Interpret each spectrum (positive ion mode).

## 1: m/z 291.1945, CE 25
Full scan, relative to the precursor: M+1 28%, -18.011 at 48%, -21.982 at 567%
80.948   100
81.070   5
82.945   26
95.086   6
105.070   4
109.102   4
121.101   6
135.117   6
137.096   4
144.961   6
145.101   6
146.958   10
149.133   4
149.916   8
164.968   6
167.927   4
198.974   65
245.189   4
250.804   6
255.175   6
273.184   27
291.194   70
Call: Ion formula probably C18H27O3+. A better scan would help confirm this. Some main peaks are unassigned, so the spectrum may be mixed. Eluted at 46 s.

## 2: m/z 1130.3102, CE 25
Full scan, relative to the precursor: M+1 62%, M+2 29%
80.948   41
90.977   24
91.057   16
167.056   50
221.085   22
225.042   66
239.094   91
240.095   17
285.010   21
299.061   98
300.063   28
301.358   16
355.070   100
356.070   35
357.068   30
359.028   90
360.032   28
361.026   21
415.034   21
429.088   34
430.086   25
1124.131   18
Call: Reads as siloxane background ion. Eluted at 45 s.

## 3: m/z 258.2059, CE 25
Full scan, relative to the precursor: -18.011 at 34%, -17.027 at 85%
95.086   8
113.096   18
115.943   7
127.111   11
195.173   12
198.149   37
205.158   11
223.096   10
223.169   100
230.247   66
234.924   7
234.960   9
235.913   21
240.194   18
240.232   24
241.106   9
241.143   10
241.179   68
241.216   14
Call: The ion is C14H28NO3+. Eluted at 35 s.

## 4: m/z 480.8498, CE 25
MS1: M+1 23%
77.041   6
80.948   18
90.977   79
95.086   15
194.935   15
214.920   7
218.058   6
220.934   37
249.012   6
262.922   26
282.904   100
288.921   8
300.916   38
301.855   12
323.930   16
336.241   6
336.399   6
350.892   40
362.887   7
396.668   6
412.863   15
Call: Reads as inorganic or metal-containing ion. Eluted at 42 s.

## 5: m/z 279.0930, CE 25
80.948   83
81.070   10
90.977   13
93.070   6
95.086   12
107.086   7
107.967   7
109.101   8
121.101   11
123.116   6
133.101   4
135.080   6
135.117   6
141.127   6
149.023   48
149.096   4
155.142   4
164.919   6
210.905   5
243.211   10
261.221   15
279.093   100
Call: Ion formula probably C18H16OP+. This spectrum alone may not be enough to confirm it. The spectrum may be mixed. Eluted at 12 s.

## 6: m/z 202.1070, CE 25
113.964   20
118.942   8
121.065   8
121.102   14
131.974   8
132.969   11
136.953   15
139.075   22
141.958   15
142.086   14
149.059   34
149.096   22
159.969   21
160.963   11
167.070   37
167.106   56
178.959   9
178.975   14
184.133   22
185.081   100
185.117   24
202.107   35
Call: The ion is C9H16NO4+. Eluted at 12 s.

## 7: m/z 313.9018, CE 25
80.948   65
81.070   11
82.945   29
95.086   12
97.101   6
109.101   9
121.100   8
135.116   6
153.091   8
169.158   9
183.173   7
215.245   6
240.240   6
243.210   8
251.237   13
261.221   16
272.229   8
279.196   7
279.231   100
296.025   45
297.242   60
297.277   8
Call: Fragments with one fitting formula: 109.101 C8H13+, 97.101 C7H13+, 95.086 C7H11+, 81.070 C6H9+. Formula: undetermined. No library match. The spectrum may be mixed. Eluted at 46 s.

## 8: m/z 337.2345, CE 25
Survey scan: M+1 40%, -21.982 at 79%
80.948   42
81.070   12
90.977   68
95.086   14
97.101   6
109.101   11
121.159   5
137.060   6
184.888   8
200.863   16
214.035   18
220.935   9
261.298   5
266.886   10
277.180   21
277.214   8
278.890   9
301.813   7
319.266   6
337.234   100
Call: The ion is C18H34NaO4+. This ion alone may not settle the call. Eluted at 32 s.

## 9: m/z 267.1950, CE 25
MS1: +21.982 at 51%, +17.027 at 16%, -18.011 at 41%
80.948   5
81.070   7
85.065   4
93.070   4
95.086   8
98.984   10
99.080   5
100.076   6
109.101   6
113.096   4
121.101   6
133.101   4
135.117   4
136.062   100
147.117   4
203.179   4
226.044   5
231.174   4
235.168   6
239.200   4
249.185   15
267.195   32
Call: Ion formula probably C16H27O3+. Some main peaks are unassigned, so the spectrum may be mixed. Eluted at 47 s.

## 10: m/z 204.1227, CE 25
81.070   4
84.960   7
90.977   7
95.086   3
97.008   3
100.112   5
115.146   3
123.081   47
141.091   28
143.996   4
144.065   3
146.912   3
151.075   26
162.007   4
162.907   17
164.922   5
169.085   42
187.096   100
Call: C9H18NO4+; most likely C9H14O4 as [M+NH4]+. No structure assigned. Eluted at 19 s.
Peaks: 81.070 C6H9+; 123.081 C8H11O+ (loss of CH7NO3); 141.091 C8H13O2+ (loss of CH5NO2); 151.075 C9H11O2+ (loss of 2 H2O + NH3); 169.085 C9H13O3+ (loss of H2O + NH3); 187.096 C9H15O4+ (loss of NH3)

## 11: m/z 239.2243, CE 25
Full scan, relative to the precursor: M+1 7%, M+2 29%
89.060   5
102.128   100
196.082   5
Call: Fragments with one fitting formula: 102.128 C6H16N+. Formula: undetermined. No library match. Eluted at 47 s.

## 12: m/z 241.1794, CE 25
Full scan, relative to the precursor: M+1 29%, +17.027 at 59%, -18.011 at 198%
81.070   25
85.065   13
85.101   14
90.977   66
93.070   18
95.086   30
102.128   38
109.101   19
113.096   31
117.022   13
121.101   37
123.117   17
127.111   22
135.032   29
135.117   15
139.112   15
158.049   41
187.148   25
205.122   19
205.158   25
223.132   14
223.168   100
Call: The ion is C14H25O3+. Eluted at 40 s.

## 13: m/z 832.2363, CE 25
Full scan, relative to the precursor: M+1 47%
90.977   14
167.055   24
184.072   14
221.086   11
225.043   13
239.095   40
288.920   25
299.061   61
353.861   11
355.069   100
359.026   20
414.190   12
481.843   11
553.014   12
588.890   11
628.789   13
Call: Reads as siloxane background ion. A better scan would help confirm this. Eluted at 24 s.

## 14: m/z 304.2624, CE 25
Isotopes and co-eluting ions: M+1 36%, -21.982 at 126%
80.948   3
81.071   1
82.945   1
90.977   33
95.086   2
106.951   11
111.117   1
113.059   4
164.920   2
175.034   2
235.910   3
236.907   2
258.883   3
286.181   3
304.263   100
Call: Fragments with one fitting formula: 95.086 C7H11+. Formula: undetermined. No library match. Eluted at 44 s.

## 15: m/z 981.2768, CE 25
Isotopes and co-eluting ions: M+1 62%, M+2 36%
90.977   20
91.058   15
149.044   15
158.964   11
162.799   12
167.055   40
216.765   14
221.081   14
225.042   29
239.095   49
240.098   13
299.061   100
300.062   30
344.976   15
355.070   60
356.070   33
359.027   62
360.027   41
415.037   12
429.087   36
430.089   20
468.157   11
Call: Reads as siloxane background ion. Eluted at 26 s.

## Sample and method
Sample origin: Homo sapiens
MS platform: ABI Sciex 6600 TripleTOF
This injection: material: Cultured cells; strain: PLC/PRF/5 (PLC) hepatocellular carcinoma cell line; genotype: wild type; chromatography: HILIC; ACQUITY UPLC BEH Amide (100 x 2.1mm,1.7um)
Dataset: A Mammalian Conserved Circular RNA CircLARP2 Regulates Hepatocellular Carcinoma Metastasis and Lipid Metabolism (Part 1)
